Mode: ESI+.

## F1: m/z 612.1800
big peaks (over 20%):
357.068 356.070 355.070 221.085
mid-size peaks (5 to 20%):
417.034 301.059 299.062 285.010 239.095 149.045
Likely siloxane background ion. This scan alone may not settle the call. Confidence 0.93. tR 5045 s.

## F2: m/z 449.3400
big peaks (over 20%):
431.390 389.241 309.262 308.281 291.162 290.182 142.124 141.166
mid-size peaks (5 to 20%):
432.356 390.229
Unassigned. tR 5108 s.

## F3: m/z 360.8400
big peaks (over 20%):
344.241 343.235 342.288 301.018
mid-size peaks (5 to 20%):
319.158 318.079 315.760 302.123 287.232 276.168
Likely inorganic or metal-containing ion. This scan alone may not settle the call. Confidence 0.78. tR 5193 s.

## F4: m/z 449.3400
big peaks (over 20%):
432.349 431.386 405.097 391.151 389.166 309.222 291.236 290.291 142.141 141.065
Unassigned. tR 5238 s.

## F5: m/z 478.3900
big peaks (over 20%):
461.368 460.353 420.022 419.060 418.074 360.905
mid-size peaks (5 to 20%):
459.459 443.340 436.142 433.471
Tentative composition C29H52NO4+. Much of the strong signal is not assigned to this ion. tR 5288 s.

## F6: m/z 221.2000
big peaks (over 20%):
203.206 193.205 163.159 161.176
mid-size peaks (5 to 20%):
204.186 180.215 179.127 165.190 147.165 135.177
Neutral losses: CO to 193.205. tR 5292 s.

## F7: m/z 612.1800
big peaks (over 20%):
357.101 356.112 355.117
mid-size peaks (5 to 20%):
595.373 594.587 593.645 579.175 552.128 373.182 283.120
Tentatively CCOC(=O)N1CCc2c(sc(NC(=O)c3ccc(S(=O)(=O)N(CCOC)CCOC)cc3)c2C(=O)NC(N)=O)C1 or a related isomer (C25H33N5O9S2, [M+H]+). This scan alone may not settle the call. Confidence 0.51. tR 5328 s.

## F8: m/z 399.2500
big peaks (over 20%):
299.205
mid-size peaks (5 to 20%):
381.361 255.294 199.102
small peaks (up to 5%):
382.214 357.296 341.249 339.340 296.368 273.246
The ion is C18H40O7P+. This scan alone may not settle the call. tR 5329 s.

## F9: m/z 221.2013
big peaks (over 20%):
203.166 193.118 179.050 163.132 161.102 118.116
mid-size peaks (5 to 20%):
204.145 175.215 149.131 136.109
Tentative composition C14H25N2+. Much of the strong signal is not assigned to this ion. tR 5358 s.

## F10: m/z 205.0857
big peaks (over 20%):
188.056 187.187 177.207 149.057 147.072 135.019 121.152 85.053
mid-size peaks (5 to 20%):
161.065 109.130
Tentative composition C12H13O3+. This scan alone may not settle the call. Much of the strong signal is not assigned to this ion. tR 5363 s.

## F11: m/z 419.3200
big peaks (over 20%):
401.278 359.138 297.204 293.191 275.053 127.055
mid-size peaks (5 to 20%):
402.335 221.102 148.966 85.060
By mass alone: 127.055 C10H7+. tR 5379 s.

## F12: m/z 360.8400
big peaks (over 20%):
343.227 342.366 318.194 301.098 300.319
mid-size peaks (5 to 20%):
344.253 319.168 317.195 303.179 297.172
Likely inorganic or metal-containing ion. This scan alone may not settle the call. Confidence 0.78. tR 5395 s.

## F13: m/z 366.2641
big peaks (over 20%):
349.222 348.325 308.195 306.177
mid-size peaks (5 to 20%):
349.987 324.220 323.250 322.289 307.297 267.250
Tentative composition C21H36NO4+. Much of the strong signal is not assigned to this ion. tR 5400 s.

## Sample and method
Sample origin: Homo sapiens
MS platform: LTQ Orbitrap Velos
Preparation in this study: MPLEx chloroform/methanol extraction of cells; lipid (organic) phase dried and analysed by reversed-phase LC-MS/MS on LTQ Orbitrap Velos, positive mode, HSS T3 column.
Treatment: mock infection
Method: lipidomics, positive mode, LC-MS/MS, LTQ Orbitrap Velos
Material: primary human airway epithelial cells
Time: 36 h
Extract: MPLEx chloroform/methanol, lipid phase
Project: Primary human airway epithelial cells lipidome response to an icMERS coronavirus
